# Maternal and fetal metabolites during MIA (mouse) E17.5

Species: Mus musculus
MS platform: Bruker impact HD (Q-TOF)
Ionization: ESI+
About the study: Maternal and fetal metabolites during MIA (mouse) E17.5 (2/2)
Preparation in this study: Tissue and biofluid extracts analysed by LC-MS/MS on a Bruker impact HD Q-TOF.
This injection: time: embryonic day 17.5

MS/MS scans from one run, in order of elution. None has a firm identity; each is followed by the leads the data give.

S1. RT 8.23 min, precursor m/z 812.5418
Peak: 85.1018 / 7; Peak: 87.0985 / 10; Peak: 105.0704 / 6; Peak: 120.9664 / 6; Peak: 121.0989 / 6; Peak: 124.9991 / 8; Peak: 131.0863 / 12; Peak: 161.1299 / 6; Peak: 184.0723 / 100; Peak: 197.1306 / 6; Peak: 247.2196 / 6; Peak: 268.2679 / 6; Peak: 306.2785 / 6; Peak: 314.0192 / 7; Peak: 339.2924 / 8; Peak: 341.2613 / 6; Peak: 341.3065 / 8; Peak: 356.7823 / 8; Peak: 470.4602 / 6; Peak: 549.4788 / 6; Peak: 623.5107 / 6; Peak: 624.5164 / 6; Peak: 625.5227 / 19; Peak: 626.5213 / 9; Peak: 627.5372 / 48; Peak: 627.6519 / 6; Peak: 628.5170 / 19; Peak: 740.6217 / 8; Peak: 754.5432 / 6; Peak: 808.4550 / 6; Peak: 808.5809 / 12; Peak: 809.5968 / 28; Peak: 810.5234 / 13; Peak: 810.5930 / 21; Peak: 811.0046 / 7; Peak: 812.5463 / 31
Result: Probably PS 38:4, C44H78NO10P, as [M+H]+.
Peaks:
  m/z 85.1018 C6H13+
  m/z 105.0704 C8H9+
  m/z 124.9991 C2H6O4P+
  m/z 184.0723 C5H15NO4P+
  m/z 306.2785 C20H36NO+
  m/z 314.0192 C15H9NO5P+
  m/z 624.5164 C37H70NO6+
  m/z 812.5463 C44H79NO10P+ precursor

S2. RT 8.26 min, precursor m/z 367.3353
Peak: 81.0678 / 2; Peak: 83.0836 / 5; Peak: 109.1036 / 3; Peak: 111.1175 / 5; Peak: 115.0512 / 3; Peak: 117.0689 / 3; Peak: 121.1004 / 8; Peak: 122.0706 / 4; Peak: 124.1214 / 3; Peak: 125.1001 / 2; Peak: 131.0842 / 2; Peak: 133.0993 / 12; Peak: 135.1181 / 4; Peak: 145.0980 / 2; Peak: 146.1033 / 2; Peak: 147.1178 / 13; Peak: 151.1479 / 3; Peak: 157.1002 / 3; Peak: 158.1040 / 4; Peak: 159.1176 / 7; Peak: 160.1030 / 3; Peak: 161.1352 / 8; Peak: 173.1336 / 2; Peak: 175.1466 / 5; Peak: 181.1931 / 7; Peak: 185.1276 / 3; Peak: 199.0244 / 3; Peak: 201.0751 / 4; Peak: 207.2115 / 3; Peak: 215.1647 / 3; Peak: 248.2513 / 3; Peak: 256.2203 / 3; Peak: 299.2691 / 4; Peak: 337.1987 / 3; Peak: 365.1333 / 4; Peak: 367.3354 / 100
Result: Best ion formula, uncertain: C27H43+.

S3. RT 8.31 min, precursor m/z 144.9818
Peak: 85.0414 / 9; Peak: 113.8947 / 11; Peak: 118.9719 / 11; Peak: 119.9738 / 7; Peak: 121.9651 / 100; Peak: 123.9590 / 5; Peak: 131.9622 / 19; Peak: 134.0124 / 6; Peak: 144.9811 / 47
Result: Likely inorganic or metal-containing ion.

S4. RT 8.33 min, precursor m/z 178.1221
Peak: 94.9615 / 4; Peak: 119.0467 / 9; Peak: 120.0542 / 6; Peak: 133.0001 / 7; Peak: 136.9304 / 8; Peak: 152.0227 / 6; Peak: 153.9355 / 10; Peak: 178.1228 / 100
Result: Best ion formula, uncertain: C11H16NO+. A better scan would help confirm this.

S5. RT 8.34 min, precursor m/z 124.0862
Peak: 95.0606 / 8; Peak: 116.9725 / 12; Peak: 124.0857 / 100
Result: Best ion formula, uncertain: C6H10N3+. A better scan would help confirm this.

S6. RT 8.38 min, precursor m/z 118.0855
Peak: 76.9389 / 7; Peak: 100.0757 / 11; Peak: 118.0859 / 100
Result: The ion is C5H12NO2+. A better scan would help confirm this.
Peaks:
  m/z 100.0757 C5H10NO+ loss of H2O
  m/z 118.0859 C5H12NO2+ precursor

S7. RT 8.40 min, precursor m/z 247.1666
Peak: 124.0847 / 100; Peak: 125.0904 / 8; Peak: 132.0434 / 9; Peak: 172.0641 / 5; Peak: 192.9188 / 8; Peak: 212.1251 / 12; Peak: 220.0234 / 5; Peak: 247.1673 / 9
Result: Best ion formula, uncertain: C12H19N6+. A better scan would help confirm this. Much of the strong signal is not assigned to this ion.

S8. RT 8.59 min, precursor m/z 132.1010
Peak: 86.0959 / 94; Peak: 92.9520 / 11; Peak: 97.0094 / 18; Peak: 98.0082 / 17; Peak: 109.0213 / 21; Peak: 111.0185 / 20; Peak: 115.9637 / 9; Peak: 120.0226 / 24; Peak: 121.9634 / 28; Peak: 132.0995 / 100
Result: Losses from the precursor: CH2O2 to 86.0959. Fragments with one fitting formula: 86.0959 C5H12N+. Possible markers: 86.0959 (leucine or isoleucine immonium).

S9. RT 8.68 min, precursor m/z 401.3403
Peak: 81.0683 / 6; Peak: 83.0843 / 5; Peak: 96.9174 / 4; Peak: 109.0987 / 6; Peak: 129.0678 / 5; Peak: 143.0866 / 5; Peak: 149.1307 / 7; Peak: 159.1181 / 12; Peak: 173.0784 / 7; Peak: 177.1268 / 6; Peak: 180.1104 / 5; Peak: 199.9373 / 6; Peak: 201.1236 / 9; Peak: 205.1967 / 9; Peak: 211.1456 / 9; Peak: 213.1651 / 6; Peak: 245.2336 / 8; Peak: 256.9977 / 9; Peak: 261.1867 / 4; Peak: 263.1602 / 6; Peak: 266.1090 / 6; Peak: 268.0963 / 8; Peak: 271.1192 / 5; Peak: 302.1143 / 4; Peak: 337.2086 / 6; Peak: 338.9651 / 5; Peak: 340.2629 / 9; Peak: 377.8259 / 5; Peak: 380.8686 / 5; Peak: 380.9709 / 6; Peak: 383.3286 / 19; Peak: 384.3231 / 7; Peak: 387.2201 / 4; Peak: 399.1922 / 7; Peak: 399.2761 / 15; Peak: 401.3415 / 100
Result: The ion is C27H45O2+.

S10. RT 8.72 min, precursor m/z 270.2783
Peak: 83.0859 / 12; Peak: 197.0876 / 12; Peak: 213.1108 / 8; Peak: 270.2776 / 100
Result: Best ion formula, uncertain: C17H36NO+.

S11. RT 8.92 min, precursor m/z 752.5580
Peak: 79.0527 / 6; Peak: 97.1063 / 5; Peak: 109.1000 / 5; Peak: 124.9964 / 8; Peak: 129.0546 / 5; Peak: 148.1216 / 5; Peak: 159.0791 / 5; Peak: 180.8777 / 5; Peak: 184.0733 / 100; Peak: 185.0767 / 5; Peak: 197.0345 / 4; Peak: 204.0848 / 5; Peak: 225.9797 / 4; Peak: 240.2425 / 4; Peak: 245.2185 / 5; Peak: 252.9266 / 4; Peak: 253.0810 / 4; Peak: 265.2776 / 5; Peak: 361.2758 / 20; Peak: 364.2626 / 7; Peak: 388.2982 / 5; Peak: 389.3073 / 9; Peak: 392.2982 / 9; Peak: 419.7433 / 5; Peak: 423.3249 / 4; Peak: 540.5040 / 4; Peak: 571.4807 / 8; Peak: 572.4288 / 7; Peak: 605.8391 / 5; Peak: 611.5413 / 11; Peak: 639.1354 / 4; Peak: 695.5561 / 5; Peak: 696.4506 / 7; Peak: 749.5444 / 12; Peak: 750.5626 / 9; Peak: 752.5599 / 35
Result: Best ion formula, uncertain: C43H79NO7P+. Likely class: Glycerophospholipids.
Peaks:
  m/z 109.1000 C8H13+
  m/z 129.0546 C6H9O3+
  m/z 159.0791 C11H11O+
  m/z 184.0733 C5H15NO4P+
  m/z 361.2758 C26H35N+•
  m/z 364.2626 C25H34NO+
  m/z 388.2982 C28H38N+
  m/z 571.4807 C34H68O4P+
  m/z 752.5599 C43H79NO7P+ precursor

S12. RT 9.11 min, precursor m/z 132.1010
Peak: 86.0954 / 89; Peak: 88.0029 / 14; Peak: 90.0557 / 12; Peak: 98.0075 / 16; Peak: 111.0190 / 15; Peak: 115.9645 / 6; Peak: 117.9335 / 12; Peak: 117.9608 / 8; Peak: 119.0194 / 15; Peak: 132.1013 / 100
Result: Ion C6H14NO2+, likely [M+H]+ of C6H13NO2; structure open. Likely class: Carboxylic acids and derivatives. A better scan would help confirm this.
Peaks:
  m/z 86.0954 C5H12N+ loss of CH2O2
  m/z 132.1013 C6H14NO2+ precursor
Candidates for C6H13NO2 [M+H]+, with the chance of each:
  Leucine, CC(C)CC(N)C(=O)O 43%
  Isoleucine, CCC(C)C(N)C(=O)O 6%
  something else 51%

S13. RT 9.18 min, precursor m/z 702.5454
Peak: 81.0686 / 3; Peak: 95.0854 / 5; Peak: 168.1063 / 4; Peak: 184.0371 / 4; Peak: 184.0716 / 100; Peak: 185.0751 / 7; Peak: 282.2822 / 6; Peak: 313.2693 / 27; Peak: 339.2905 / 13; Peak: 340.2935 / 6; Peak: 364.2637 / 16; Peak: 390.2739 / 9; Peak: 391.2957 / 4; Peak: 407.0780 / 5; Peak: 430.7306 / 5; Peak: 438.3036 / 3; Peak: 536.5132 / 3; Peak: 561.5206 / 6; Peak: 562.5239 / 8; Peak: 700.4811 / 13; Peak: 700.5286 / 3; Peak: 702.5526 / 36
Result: Best ion formula, uncertain: C39H77NO7P+. A better scan would help confirm this.
Peaks:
  m/z 95.0854 C7H11+
  m/z 184.0716 C9H12O4+•
  m/z 339.2905 C24H37N+•
  m/z 364.2637 C25H34NO+
  m/z 390.2739 C20H41NO4P+
  m/z 561.5206 C37H69O3+

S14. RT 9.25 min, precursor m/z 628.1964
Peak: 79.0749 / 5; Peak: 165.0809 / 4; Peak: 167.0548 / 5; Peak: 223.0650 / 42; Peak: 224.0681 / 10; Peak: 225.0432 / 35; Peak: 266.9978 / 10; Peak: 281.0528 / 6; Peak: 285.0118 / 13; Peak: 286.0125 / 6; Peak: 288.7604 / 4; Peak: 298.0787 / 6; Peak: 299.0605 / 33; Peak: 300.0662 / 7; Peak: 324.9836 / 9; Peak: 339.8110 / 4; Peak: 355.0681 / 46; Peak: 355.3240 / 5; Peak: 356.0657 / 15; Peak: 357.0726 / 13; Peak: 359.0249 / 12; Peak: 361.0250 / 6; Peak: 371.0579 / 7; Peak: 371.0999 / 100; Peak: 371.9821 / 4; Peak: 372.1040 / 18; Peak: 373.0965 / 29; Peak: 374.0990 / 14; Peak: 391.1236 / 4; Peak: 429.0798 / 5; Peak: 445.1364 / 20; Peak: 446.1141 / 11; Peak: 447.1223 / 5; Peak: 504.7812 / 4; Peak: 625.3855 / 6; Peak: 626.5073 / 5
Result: Likely siloxane background ion.

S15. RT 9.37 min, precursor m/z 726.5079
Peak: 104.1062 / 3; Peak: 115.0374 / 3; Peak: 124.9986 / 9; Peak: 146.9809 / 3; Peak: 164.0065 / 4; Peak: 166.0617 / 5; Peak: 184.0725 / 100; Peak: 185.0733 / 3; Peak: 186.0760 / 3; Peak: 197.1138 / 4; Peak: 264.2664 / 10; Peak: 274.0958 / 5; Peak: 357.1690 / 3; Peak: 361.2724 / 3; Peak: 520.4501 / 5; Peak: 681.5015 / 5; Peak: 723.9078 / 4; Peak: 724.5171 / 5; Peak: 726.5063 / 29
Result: Best ion formula, uncertain: C40H73NO8P+.
Peaks:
  m/z 124.9986 C2H6O4P+
  m/z 166.0617 C5H13NO3P+
  m/z 184.0725 C5H15NO4P+
  m/z 726.5063 C40H73NO8P+ precursor

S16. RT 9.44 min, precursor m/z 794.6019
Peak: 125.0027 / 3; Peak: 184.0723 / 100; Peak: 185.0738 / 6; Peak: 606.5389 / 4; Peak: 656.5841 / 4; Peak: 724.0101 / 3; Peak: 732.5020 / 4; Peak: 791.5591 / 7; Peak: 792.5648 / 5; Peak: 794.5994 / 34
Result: Best ion formula, uncertain: C46H85NO7P+.
Peaks:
  m/z 184.0723 C5H15NO4P+
  m/z 794.5994 C46H85NO7P+ precursor
